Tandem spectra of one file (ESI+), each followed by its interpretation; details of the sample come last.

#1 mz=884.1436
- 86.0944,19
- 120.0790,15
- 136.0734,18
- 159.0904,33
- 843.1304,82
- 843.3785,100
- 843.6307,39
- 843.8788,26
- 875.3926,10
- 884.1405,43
Fragments with one fitting formula: 86.0944 C5H12N+. Formula: undetermined. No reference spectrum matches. Eluted at 212 s.

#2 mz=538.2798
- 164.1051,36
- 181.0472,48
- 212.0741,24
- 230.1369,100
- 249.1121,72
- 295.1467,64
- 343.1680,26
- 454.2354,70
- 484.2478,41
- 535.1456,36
Precursor loses 3 H2O to 484.2478. Formula: undetermined. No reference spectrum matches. Eluted at 197 s.

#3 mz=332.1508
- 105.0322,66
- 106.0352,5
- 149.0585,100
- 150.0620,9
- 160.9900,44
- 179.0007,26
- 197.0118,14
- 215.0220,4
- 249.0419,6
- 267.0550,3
Likely Diethylene glycol dibenzoate, O=C(OCCOCCOC(=O)c1ccccc1)c1ccccc1 (C18H18O5, [M+NH4]+). Class: Benzene and substituted derivatives. Confidence 0.90. Eluted at 363 s.
Possible structures for C18H18O5 [M+NH4]+ (probability): 90% Diethylene glycol dibenzoate, O=C(OCCOCCOC(=O)c1ccccc1)c1ccccc1 | 10% other
Assigned peaks: m/z 105.0322 C7H5O+ benzoyl | m/z 149.0585 C9H9O2+ (*CCOC(=O)c1ccccc1)

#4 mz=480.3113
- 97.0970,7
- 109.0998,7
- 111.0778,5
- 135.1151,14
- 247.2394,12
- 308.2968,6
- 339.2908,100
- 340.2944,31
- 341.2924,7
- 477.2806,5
Composition C23H47NO7P+; not identified further. Eluted at 392 s.

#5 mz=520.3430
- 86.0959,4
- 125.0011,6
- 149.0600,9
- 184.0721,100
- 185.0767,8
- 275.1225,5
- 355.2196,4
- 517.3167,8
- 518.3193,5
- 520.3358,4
C26H51NO7P+; most likely C26H50NO7P as [M+H]+. No structure assigned. Confidence 0.95. Eluted at 373 s.
Assigned peaks: m/z 86.0959 C5H12N+ | m/z 149.0600 C9H9O2+ | m/z 520.3358 precursor

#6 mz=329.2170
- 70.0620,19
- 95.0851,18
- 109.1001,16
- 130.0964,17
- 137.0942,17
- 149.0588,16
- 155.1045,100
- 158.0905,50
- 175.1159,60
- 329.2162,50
Tentative composition C15H29N4O4+. Confidence 0.80. Eluted at 195 s.
Assigned peaks: m/z 95.0851 C7H11+ | m/z 109.1001 C8H13+ | m/z 130.0964 C5H12N3O+ | m/z 137.0942 C9H13O+ | m/z 149.0588 C9H9O2+ | m/z 155.1045 C9H15O2+ | m/z 158.0905 C6H12N3O2+ | m/z 175.1159 C6H15N4O2+ | m/z 329.2162 precursor

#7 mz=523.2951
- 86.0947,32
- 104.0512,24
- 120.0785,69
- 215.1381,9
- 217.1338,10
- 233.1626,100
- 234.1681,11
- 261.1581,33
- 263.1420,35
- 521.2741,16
Tentative composition C29H39N4O5+. Confidence 0.65. Eluted at 241 s.
Assigned peaks: m/z 86.0947 C5H12N+ | m/z 120.0785 C8H10N+ | m/z 215.1381 C10H19N2O3+ | m/z 233.1626 C14H21N2O+ | m/z 263.1420 C19H19O+

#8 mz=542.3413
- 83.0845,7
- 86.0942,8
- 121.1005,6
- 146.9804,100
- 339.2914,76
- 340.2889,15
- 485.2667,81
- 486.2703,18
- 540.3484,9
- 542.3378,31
Fragments with one fitting formula: 121.1005 C9H13+, 86.0942 C5H12N+, 83.0845 C6H11+. Formula: undetermined. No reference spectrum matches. Eluted at 393 s.

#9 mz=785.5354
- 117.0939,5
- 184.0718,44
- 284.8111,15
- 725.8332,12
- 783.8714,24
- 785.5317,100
Tentative composition C42H78N2O9P+. Eluted at 580 s.

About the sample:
Organism: Homo sapiens
Acquired on: maXis
Preparation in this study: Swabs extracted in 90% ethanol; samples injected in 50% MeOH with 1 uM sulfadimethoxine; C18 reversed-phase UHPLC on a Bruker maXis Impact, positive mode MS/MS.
Sample: treatment: before probiotic supplement; material: vaginal swab; method: C18 RP-UHPLC, positive, Bruker maXis Impact; clinical group: pregnant
Title: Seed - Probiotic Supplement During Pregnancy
